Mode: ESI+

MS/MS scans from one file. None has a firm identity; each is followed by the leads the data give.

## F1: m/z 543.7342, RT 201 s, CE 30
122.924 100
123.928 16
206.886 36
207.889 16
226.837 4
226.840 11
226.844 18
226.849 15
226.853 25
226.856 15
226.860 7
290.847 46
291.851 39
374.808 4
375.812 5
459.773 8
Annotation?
Reads as inorganic or metal-containing ion.

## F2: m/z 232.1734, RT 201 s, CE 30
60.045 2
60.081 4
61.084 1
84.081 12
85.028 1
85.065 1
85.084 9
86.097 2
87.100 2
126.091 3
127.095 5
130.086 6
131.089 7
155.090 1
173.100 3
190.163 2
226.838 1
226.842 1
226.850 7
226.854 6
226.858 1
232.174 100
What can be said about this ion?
Precursor loses C2H2O to 190.163, C3H9N to 173.100. Fragments with one fitting formula: 86.097 C5H12N+, 85.065 C5H9O+, 84.081 C5H10N+, 60.081 C3H10N+, 60.045 C2H6NO+. No confident formula. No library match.

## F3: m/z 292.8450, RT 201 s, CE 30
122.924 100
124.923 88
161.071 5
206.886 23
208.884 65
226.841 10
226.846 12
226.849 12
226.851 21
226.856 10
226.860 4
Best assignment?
Reads as inorganic or metal-containing ion.

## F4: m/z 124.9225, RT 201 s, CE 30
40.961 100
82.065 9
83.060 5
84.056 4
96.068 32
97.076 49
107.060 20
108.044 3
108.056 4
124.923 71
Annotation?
No confident formula. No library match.

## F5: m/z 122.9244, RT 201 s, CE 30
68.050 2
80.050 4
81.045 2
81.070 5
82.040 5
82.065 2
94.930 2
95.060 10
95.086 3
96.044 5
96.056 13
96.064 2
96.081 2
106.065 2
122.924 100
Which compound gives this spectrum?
Precursor loses CO to 94.930. No confident formula. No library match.

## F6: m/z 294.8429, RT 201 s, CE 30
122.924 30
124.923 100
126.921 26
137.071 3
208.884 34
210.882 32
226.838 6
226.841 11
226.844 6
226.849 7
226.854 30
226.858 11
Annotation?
Reads as inorganic or metal-containing ion.

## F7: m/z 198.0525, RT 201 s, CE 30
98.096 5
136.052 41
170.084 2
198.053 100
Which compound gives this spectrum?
C7H13KNO3+; most likely C7H13NO3 as [M+K]+. No structure assigned. Another ion of the same compound would help confirm this.
Fragment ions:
98.096 C6H12N+ (CHKO3 lost)
136.052 C6H11KN+ (CH2O3 lost)
198.053 C7H13KNO3+ (precursor)

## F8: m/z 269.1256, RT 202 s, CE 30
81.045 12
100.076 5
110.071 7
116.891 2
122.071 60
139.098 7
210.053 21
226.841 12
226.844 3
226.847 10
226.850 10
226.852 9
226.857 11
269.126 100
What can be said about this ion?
Precursor loses C3H9N to 210.053. Fragments with one fitting formula: 139.098 C6H11N4+, 122.071 C6H8N3+, 110.071 C5H8N3+, 100.076 C5H10NO+, 81.045 C4H5N2+. No confident formula. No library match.

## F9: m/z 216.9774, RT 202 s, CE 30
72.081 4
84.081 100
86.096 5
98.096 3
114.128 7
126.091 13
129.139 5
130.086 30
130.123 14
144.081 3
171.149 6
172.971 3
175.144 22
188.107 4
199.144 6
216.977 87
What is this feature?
No confident formula. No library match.

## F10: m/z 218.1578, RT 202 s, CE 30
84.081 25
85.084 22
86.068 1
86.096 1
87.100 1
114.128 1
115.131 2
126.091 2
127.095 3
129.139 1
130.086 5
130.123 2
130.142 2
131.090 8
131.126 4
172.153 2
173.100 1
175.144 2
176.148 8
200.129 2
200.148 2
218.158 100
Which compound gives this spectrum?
Composition C10H21N2O3+; not identified further. What was isolated is the M+1 isotope of that ion.

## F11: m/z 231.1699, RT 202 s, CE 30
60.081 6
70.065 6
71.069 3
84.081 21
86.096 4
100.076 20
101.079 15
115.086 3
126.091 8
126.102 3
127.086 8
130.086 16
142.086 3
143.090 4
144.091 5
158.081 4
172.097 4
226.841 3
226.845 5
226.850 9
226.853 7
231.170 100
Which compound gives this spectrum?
Tentative composition C11H23N2O3+. The call may need more than this one scan.
Structure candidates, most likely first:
2-acetamido-6-(propylamino)hexanoic acid, CCCNCCCCC(NC(C)=O)C(=O)O as [M+H]+, p=0.07
(5-acetamido-5-carboxypentyl)-trimethylazanium, CC(=O)NC(CCCC[N+](C)(C)C)C(=O)O as [M]+, p=0.05
other, p=0.88
Fragment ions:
60.081 C3H10N+ (C8H13NO3 lost)
70.065 C4H8N+ (C7H15NO3 lost)
84.081 C5H10N+ (C6H13NO3 lost)
86.096 C5H12N+ (C6H11NO3 lost)
100.076 C5H10NO+ (C6H13NO2 lost)
115.086 C5H11N2O+ (C6H12O2 lost)
126.091 C7H12NO+ (C4H11NO2 lost)
127.086 C6H11N2O+ (C5H12O2 lost)
130.086 C6H12NO2+ (C5H11NO lost)
142.086 C7H12NO2+ (C4H11NO lost)
158.081 C7H12NO3+ (C4H11N lost)
172.097 C8H14NO3+ (C3H9N lost)
231.170 C11H23N2O3+ (precursor)

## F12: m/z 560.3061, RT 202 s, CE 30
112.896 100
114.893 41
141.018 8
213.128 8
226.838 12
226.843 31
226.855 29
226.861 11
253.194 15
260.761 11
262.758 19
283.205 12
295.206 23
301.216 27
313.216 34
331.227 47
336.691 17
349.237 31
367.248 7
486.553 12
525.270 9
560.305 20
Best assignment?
Tentative composition C27H46NO11+. Some main peaks are unassigned, so the spectrum may be mixed.

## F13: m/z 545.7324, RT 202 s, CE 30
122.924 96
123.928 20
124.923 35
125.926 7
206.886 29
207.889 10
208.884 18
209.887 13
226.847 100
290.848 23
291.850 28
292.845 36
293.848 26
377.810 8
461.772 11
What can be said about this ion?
Reads as inorganic or metal-containing ion.

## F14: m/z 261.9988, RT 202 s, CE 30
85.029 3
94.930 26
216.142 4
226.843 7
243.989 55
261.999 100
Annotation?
Precursor loses H2O to 243.989. No confident formula. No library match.

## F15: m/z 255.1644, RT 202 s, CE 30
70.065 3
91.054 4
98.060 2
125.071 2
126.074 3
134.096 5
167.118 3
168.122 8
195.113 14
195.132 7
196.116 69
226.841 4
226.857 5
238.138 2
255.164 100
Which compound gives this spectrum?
Composition C11H20N5O2+; not identified further. What was isolated is the M+1 isotope of that ion.
